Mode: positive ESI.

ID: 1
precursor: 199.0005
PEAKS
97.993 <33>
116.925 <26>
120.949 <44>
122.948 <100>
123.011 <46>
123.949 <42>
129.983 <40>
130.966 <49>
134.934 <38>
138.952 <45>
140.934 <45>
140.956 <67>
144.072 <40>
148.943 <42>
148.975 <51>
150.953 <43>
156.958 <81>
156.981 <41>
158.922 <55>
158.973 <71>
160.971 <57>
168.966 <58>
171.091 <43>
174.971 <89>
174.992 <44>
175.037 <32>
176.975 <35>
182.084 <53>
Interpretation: Reads as inorganic or metal-containing ion. Observed at 7.7 min.

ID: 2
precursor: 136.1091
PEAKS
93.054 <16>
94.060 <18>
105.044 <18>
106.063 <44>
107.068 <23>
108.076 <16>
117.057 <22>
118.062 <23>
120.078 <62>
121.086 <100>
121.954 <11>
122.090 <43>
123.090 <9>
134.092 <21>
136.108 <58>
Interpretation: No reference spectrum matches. No formula scored well. Neutral losses: C2H4 to 108.076. Observed at 8.3 min.

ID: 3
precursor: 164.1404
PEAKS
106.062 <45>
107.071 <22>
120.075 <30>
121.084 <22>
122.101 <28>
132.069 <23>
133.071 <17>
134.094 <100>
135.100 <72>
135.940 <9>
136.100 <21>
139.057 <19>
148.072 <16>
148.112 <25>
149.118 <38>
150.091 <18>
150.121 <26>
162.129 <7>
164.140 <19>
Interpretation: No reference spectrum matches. No formula scored well. Observed at 8.6 min.

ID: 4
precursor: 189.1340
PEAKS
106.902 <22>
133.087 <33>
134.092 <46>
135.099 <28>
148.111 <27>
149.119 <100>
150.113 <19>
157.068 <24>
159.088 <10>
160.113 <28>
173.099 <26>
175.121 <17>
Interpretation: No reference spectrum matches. No formula scored well. Observed at 8.6 min.

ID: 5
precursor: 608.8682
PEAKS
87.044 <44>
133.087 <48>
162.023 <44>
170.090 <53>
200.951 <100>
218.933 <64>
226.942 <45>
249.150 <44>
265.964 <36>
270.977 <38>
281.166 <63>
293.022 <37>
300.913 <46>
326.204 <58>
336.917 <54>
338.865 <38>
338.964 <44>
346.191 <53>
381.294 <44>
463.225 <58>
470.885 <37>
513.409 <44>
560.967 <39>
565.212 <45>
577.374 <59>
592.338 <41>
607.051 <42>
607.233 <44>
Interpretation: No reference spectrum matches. No formula scored well. Observed at 8.7 min.

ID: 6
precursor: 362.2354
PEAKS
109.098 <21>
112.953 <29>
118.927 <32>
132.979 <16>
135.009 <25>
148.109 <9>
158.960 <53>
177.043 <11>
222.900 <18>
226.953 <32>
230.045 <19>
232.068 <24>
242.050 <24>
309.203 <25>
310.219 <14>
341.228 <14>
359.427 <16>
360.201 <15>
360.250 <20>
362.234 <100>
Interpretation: Tentative composition C21H32NO4+. Some main peaks are unassigned, so the spectrum may be mixed. Observed at 8.9 min.

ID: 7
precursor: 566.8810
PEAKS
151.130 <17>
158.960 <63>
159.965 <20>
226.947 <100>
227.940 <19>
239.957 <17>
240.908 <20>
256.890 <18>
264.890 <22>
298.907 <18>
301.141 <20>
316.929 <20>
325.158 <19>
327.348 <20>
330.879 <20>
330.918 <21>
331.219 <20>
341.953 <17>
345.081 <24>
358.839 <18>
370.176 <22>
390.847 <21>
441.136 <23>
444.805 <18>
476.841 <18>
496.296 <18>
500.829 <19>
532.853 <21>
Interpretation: Reads as inorganic or metal-containing ion. Observed at 9.0 min.

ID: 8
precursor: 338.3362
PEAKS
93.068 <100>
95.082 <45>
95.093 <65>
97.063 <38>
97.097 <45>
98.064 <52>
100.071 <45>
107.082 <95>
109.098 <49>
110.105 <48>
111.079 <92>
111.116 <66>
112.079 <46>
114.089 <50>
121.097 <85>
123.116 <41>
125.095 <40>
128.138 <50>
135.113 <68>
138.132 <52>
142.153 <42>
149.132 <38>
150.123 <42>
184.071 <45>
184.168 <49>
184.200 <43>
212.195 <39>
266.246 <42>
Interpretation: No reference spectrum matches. No formula scored well. Observed at 9.1 min.

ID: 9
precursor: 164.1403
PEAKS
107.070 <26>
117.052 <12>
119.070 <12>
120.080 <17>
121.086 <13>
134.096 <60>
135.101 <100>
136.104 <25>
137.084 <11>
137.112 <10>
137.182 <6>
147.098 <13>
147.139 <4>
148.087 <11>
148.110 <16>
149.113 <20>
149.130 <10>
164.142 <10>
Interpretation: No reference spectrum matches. No formula scored well. Observed at 9.1 min.

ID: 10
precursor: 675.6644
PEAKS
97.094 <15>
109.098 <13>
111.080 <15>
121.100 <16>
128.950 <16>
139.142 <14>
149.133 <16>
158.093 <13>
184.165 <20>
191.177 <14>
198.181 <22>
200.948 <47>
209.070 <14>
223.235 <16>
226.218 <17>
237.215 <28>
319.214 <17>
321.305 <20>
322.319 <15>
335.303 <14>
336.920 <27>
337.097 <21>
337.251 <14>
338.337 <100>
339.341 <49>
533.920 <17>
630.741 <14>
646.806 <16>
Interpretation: The ion at 338.337 would be the monomer if this is a proton-bound dimer. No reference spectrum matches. No formula scored well. Observed at 9.2 min.

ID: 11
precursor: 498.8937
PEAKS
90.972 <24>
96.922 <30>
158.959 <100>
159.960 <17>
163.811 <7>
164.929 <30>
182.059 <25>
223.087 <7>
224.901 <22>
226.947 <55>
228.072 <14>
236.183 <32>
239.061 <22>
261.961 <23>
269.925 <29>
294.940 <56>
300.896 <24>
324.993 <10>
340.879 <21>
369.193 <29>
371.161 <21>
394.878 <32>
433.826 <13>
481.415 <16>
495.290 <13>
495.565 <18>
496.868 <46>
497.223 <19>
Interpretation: Reads as inorganic or metal-containing ion. Observed at 9.4 min.

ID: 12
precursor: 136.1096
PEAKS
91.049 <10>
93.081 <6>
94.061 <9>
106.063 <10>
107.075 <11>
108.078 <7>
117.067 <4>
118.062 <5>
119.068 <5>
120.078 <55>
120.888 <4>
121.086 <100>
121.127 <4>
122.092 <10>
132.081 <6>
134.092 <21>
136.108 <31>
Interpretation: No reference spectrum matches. Tentative formulas, best first: C4H14N3O2+ (score 0.10, explains 50%). Observed at 9.4 min.

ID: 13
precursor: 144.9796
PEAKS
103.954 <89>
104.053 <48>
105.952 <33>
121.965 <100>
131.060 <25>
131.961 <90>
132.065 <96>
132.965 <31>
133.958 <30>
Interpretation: Reads as inorganic or metal-containing ion. A better scan would help confirm this. Observed at 9.5 min.

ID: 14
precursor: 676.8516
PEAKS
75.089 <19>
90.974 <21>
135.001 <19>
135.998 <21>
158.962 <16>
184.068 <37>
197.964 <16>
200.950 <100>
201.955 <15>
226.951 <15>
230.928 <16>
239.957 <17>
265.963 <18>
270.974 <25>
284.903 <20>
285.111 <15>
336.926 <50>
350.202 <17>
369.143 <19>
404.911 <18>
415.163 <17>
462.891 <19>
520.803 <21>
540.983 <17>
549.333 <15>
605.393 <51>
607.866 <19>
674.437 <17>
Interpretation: Reads as inorganic or metal-containing ion. Observed at 9.5 min.

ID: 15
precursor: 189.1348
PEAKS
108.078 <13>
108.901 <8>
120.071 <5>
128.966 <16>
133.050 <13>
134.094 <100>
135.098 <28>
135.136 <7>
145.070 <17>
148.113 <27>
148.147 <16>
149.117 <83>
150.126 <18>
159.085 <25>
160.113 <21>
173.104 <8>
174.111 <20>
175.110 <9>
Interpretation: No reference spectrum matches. No formula scored well. Observed at 9.6 min.

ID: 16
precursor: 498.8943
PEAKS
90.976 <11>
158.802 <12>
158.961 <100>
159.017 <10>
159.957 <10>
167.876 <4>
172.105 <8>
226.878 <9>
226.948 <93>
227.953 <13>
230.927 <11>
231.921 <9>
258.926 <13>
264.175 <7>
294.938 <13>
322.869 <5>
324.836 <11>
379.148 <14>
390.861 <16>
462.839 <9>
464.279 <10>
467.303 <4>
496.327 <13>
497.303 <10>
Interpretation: Reads as inorganic or metal-containing ion. Observed at 9.9 min.

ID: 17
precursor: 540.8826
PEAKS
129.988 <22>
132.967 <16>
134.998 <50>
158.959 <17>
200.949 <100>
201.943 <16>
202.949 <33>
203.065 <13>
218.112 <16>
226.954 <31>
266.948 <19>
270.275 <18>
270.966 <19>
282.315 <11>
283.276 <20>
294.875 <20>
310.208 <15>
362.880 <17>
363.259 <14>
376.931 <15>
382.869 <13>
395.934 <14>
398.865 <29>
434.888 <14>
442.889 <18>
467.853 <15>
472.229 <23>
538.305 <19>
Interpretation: Reads as inorganic or metal-containing ion. Observed at 9.9 min.

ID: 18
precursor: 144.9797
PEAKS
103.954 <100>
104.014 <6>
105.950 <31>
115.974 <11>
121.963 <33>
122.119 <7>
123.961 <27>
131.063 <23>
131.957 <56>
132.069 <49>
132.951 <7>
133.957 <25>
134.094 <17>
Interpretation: Reads as inorganic or metal-containing ion. Observed at 10.0 min.

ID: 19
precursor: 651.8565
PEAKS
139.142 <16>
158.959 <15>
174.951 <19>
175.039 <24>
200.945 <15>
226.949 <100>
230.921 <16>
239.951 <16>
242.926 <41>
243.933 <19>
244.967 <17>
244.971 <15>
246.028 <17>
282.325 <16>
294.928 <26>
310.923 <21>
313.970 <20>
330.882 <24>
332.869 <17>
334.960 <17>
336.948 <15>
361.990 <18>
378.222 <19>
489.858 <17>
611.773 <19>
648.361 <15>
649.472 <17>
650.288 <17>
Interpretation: Reads as inorganic or metal-containing ion. Observed at 10.1 min.

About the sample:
Acquired on: maXis
Run type: blank
Data set: CF sinusitis samples
MassIVE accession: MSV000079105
